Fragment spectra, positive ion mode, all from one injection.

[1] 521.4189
521.4192 : 100% precursor / 503.4100 : 100% C32H55O4+ (H2O lost) / 401.1966 : 39% / 467.3892 : 28% C32H51O2+ (3 H2O lost) / 405.3676 : 16% / 184.0724 : 13% C9H12O4+• / 465.1770 : 12% / 485.3990 : 12% C32H53O3+ (2 H2O lost) / 461.2010 : 9% / 355.2611 : 6% / 504.2610 : 6% / 213.0520 : 6% / 503.3415 : 6% / 461.2433 : 5% / 263.1990 : 4% C17H27O2+ / 449.3760 : 4% C32H49O+ (H8O4 lost) / 397.3223 : 4% / 319.2022 : 4% / 279.2310 : 3% / 277.2228 : 3% / 389.3340 : 3% / 245.1926 : 3% / 104.1062 : 3% / 259.0076 : 3% / 369.2842 : 3% / 393.3008 : 2% / 133.0997 : 2% / 175.1483 : 2%
Interpretation: Best ion formula, uncertain: C32H57O5+. Observed at 1.9 min.
Possible structures for C32H56O5 [M+H]+ (probability): CCCCCCCCOC(=O)CCC(C)C1CCC2C3C(O)CC4CC(O)CCC4(C)C3CC(O)C12C: 38% | CC(C)CCCCCOC(=O)CCC(C)C1CCC2C3C(O)CC4CC(O)CCC4(C)C3CC(O)C12C: 4% | not listed: 58%

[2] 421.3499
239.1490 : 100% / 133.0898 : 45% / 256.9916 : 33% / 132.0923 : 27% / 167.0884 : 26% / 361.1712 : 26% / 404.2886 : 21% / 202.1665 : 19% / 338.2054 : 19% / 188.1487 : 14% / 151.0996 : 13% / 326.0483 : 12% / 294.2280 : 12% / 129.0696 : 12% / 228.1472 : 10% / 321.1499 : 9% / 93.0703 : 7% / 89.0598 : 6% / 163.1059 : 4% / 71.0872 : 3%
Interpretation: Ion formula C23H49O6+; adduct and structure open. This scan alone may not settle the call. Observed at 2.1 min.

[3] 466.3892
403.3570 : 100% C27H47O2+ (CH5NO2 lost) / 431.3496 : 60% C28H47O3+ (H2O + NH3 lost) / 413.3392 : 46% C28H45O2+ (2 H2O + NH3 lost) / 466.3869 : 38% precursor / 449.3600 : 35% C28H49O4+ (NH3 lost) / 279.2317 : 25% C18H31O2+ / 385.3402 : 8% / 389.3434 : 5% C26H45O2+ (C2H7NO2 lost) / 319.2652 : 5% / 305.2432 : 4% / 387.3262 : 3% / 173.1296 : 3% / 291.2400 : 3% / 333.2761 : 3% / 189.1619 : 3% / 149.1319 : 3% / 301.2487 : 3% / 131.0842 : 3% / 395.3286 : 3% / 107.0863 : 3% / 221.1570 : 2% / 135.1193 : 2% / 207.1773 : 2% / 203.1794 : 2% / 81.0680 : 2%
Interpretation: A weak lead: FA 28:4;O2, C28H48O4, [M+NH4]+. Observed at 2.0 min.

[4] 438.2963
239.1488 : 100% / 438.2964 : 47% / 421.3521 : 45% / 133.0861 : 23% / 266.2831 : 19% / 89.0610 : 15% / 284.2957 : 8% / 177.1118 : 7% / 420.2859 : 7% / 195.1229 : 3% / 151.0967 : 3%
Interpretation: Best ion formula, uncertain: C21H45NO6P+. Observed at 2.0 min.

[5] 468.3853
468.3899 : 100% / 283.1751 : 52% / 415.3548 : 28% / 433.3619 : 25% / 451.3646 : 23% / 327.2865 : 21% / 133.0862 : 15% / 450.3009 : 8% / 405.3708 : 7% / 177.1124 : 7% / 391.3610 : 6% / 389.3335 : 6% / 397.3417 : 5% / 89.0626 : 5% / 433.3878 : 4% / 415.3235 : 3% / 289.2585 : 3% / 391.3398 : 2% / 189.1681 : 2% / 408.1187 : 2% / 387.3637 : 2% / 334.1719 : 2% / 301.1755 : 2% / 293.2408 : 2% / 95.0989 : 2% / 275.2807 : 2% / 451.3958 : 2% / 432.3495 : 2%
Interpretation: Best ion formula, uncertain: C24H54NO7+. This scan alone may not settle the call. Observed at 2.1 min.

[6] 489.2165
433.1515 : 100% C19H31O7P2+ (C4H8 lost) / 377.0909 : 89% C15H23O7P2+ / 489.2169 : 52% precursor / 321.0288 : 39% C11H15O7P2+ / 147.0204 : 10% C5H8O3P+ / 241.0584 : 4% / 254.9846 : 3% / 175.0154 : 3% / 279.1198 : 2% / 223.0497 : 2%
Interpretation: Best ion formula, uncertain: C23H39O7P2+. This ion alone may not settle the call. Observed at 2.0 min.

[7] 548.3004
531.2707 : 100% / 119.0861 : 57% C9H11+ / 548.3002 : 39% precursor / 397.2010 : 23% C24H29O5+ / 263.1276 : 22% C15H19O4+ / 133.0652 : 15% C9H9O+ / 411.1793 : 12% C24H27O6+ / 307.1173 : 8% C16H19O6+ / 235.1484 : 5% C18H19+ / 243.1010 : 3% / 184.0728 : 3% / 489.2360 : 3% / 135.0806 : 2%
Interpretation: Ion C33H42NO6+, likely [M+NH4]+ of C33H38O6; structure open. Observed at 2.0 min.

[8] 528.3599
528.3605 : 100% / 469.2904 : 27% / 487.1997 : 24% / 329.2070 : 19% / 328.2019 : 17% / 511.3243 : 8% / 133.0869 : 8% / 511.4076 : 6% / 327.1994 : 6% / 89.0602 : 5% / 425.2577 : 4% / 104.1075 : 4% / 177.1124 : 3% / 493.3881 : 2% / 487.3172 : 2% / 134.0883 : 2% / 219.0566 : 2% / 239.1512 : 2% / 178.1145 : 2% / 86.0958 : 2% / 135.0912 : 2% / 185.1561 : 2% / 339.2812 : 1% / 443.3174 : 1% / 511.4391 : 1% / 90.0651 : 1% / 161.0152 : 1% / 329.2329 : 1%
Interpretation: Low-mass fragments fit 135.0912 C8H11N2+, 104.1075 C5H14NO+, 89.0602 C4H9O2+, 86.0958 C5H12N+. Often a marker: 104.1075 (choline), 89.0602 (polyethylene glycol unit); isomers are possible. No confident formula. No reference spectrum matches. Observed at 1.9 min.

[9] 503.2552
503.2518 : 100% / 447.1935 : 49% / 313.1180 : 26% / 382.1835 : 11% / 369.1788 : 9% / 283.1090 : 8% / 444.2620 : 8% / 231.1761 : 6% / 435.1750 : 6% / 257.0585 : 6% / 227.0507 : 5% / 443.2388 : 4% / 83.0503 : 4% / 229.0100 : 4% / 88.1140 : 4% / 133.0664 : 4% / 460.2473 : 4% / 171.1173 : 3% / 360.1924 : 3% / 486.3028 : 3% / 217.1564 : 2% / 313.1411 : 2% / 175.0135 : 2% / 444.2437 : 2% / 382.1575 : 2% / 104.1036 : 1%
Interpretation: Neutral losses: C4H8 to 447.1935. Low-mass fragments fit 171.1173 C13H15+. No confident formula. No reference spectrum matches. Observed at 2.0 min.

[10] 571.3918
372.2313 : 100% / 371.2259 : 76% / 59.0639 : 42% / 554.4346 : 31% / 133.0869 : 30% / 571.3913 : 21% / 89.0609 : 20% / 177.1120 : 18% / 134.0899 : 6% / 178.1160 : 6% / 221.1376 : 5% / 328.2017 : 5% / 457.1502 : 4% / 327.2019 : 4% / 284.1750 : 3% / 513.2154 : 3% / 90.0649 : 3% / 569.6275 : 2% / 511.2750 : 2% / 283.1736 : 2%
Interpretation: Best ion formula, uncertain: C30H55N2O8+. This ion alone may not settle the call. Observed at 1.9 min.

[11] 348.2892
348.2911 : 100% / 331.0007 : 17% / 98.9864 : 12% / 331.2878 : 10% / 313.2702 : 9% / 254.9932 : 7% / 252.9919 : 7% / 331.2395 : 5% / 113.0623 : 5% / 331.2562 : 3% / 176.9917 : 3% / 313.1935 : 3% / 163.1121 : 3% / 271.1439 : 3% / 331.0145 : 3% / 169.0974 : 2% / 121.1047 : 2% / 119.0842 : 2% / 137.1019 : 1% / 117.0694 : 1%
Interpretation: Best ion formula, uncertain: C22H38NO2+. This scan alone may not settle the call. Observed at 2.0 min.

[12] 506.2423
433.1532 : 100% C19H31O7P2+ (C4H11N lost) / 377.0906 : 92% C15H23O7P2+ / 489.2150 : 82% C23H39O7P2+ (NH3 lost) / 321.0273 : 34% C11H15O7P2+ / 506.2421 : 22% precursor / 335.1762 : 9% / 147.0208 : 7% C5H8O3P+ / 279.1136 : 5% / 223.0505 : 3% / 271.2047 : 3%
Interpretation: Ion C23H42NO7P2+, likely [M+NH4]+ of C23H38O7P2; structure open. Observed at 2.0 min.
Possible structures for C23H38O7P2 [M+NH4]+ (probability): CC(C)(C)c1cc(C(C)(C)C)c(OP2OCC3(CO2)COP(=O)(O)OC3)c(C(C)(C)C)c1 (in silico): 18% | not listed: 82%

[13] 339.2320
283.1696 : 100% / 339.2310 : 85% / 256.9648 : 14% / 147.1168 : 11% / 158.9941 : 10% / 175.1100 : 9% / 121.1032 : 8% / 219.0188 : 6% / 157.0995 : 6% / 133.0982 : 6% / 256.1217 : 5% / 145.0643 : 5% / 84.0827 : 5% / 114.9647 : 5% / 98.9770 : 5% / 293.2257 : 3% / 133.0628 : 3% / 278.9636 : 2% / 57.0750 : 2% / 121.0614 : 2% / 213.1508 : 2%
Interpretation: Neutral losses: C4H8 to 283.1696. Low-mass fragments fit 147.1168 C11H15+. Formula candidates: C23H31O2+ (32% of fragment height). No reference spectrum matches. Observed at 2.0 min.

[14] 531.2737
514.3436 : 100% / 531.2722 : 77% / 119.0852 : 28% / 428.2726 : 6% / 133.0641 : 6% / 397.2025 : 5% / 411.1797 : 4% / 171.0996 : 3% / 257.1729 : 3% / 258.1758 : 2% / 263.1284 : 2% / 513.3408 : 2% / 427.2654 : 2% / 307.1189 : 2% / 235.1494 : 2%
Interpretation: Best ion formula, uncertain: C33H39O6+. This ion alone may not settle the call. Observed at 2.0 min.

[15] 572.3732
572.3726 : 100% precursor / 184.0725 : 11% C5H15NO4P+ / 554.3597 : 6% C30H53NO6P+ (H2O lost) / 373.2292 : 3% / 104.1076 : 3% C5H14NO+ / 372.2251 : 2% / 555.4418 : 2% / 133.0864 : 1% / 59.0625 : 1% / 371.2334 : 1% C20H36O4P+ / 531.1666 : 1% / 89.0607 : 1% / 177.1127 : 1% / 258.1070 : 1% / 178.1154 : 1%
Interpretation: Ion C30H55NO7P+, likely [M+H]+ of C30H54NO7P; structure open. Likely class: Glycerophospholipids. Observed at 1.9 min.

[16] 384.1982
233.1898 : 100% C16H25O+ / 384.1983 : 76% precursor / 272.0744 : 19% C15H14NO2S+ / 121.0649 : 10% C8H9O+ / 163.1130 : 5% / 162.1043 : 4% / 164.0156 : 3% / 349.3211 : 2%
Interpretation: Best ion formula, uncertain: C23H30NO2S+. Likely class: Benzothiazoles. Observed at 2.0 min.

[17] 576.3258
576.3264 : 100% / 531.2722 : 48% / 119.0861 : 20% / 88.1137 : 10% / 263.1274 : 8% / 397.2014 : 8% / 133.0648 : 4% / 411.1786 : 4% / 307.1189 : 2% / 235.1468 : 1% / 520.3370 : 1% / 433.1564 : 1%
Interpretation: Low-mass fragments fit 119.0861 C9H11+. Formula candidates: C28H51NO9P+ (85% of fragment height); C30H46N3O8+ (81% of fragment height). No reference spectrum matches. Observed at 2.1 min.

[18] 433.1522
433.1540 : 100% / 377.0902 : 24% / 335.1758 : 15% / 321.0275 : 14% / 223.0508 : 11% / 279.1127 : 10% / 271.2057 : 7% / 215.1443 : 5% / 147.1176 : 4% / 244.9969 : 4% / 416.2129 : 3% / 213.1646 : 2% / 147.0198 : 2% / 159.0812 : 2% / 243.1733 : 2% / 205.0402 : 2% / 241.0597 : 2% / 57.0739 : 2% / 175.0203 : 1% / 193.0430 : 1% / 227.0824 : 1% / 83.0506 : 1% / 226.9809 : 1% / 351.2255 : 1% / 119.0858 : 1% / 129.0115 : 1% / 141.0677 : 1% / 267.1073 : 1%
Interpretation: Neutral losses: C4H8 to 377.0902, H3PO4 to 335.1758. Low-mass fragments fit 147.1176 C11H15+. No confident formula. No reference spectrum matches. Observed at 2.1 min.

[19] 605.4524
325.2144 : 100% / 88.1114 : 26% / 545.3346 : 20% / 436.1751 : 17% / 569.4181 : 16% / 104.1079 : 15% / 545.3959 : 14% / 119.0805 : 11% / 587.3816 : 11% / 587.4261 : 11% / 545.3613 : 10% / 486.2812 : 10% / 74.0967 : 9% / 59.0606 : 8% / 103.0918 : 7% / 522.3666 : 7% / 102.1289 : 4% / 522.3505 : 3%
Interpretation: Low-mass fragments fit 119.0805 C4H11N2O2+, 104.1079 C5H14NO+, 88.1114 C5H14N+, 74.0967 C4H12N+, 59.0606 C2H7N2+. Often a marker: 104.1079 (choline); isomers are possible. Formula candidates: C35H61N2O6+ (53% of fragment height). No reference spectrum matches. Observed at 1.9 min.

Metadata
Organism or sample type: Homo sapiens
Study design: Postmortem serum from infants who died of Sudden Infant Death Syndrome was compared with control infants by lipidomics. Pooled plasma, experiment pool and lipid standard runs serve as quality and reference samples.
Material: postmortem serum
Method: positive mode
Clinical group: control (non-SIDS death)
Study: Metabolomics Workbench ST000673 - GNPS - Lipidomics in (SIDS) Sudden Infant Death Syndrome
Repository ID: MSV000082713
